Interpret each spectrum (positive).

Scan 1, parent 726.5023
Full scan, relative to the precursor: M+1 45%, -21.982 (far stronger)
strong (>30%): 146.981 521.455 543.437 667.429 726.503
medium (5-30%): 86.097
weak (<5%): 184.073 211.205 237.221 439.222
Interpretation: Best ion formula, uncertain: C38H74NNaO8P+. Class: Glycerophospholipids. It comes off at 8.1 min. Energy setting: 25.
Peaks:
- m/z 726.503 C38H74NNaO8P+ (precursor)
- m/z 667.429 C35H65NaO8P+ (loss of C3H9N)
- m/z 543.437 C33H60NaO4+
- m/z 146.981 C2H5NaO4P+
- m/z 86.097 C5H12N+

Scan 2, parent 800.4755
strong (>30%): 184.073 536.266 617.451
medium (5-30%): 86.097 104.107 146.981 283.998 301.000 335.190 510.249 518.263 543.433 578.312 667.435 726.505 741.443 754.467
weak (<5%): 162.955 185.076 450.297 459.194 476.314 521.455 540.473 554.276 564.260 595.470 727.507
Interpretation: By mass alone: 104.107 C5H14NO+, 86.097 C5H12N+. It comes off at 8.1 min. Energy setting: 25.

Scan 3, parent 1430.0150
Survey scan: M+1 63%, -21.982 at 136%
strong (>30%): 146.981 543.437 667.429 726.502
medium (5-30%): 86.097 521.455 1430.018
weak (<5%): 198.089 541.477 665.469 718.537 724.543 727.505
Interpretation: Best ion formula, uncertain: C76H148N2NaO16P2+. Another ion of the same compound would help confirm this. Much of the strong signal is not assigned to this ion. It comes off at 8.1 min. Energy setting: 25.

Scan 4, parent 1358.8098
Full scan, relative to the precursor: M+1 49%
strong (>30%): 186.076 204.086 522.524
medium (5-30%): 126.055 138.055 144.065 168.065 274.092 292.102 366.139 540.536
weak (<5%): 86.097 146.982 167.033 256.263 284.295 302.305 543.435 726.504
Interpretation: [M+H]+ of C65H119N3O26; a weak lead is GM2 d18:0/16:0, CCCCCCCCCCCCCCCC(=O)NC(COC1OC(CO)C(OC2OC(CO)C(OC3OC(CO)C(O)C(O)C3NC(C)=O)C(OC3(C(=O)O)CC(O)C(NC(C)=O)C(C(O)C(O)CO)O3)C2O)C(O)C1O)C(O)CCCCCCCCCCCCCCC or something close to it. It comes off at 8.1 min. Energy setting: 25.
Peaks:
- m/z 366.139 C14H24NO10+
- m/z 292.102 C11H18NO8+
- m/z 274.092 C11H16NO7+
- m/z 204.086 C8H14NO5+
- m/z 186.076 C8H12NO4+
- m/z 168.065 C8H10NO3+
- m/z 144.065 C6H10NO3+
- m/z 138.055 C7H8NO2+
- m/z 126.055 C6H8NO2+
Chance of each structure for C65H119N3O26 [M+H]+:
- GM2 d18:0/16:0, CCCCCCCCCCCCCCCC(=O)NC(COC1OC(CO)C(OC2OC(CO)C(OC3OC(CO)C(O)C(O)C3NC(C)=O)C(OC3(C(=O)O)CC(O)C(NC(C)=O)C(C(O)C(O)CO)O3)C2O)C(O)C1O)C(O)CCCCCCCCCCCCCCC: 0.15
- none of these: 0.85

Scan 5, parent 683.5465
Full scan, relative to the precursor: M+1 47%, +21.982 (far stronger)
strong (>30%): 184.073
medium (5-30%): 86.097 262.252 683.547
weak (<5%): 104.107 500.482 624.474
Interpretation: Ion C39H76N2O5P+, likely [M+H-H2O]+ of C39H77N2O6P; structure open. It comes off at 8.0 min. Energy setting: 25.
Peaks:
- m/z 683.547 C39H76N2O5P+ (precursor)
- m/z 500.482 C34H62NO+
- m/z 262.252 C18H32N+
- m/z 184.073 C5H15NO4P+
- m/z 86.097 C5H12N+

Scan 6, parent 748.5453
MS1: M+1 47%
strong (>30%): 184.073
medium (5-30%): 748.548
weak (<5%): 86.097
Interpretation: Probably PC 32:1;O, C40H78NO9P, as [M+H]+. It comes off at 8.1 min. Energy setting: 25.
Peaks:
- m/z 748.548 C40H79NO9P+ (precursor)
- m/z 184.073 C5H15NO4P+

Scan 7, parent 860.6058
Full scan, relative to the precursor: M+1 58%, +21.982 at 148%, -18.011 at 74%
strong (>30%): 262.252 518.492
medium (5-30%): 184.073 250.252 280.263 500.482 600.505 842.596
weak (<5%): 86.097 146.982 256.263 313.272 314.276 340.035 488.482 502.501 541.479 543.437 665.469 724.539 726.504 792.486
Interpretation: Tentatively the lipid Hex2Cer 34:2;O2 (C46H85NO13, [M+H]+). It comes off at 8.1 min. Energy setting: 25.
Peaks:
- m/z 518.492 C34H64NO2+
- m/z 500.482 C34H62NO+
- m/z 280.263 C18H34NO+
- m/z 262.252 C18H32N+
- m/z 250.252 C17H32N+

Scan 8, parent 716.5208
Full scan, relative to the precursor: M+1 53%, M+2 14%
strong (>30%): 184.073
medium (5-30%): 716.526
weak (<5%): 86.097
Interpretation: Best ion formula, uncertain: C39H75NO8P+. Class: Glycerophospholipids. It comes off at 8.1 min. Energy setting: 25.
Peaks:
- m/z 716.526 C39H75NO8P+ (precursor)
- m/z 184.073 C5H15NO4P+

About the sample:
Organism: Homo sapiens
Instrument: ABI Sciex 6600 TripleTOF
Genotype: wild type
Strain: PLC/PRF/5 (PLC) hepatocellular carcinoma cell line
Material: Cultured cells
Sample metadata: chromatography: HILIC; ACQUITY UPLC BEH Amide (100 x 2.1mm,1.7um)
Dataset: A Mammalian Conserved Circular RNA CircLARP2 Regulates Hepatocellular Carcinoma Metastasis and Lipid Metabolism (Part 1)
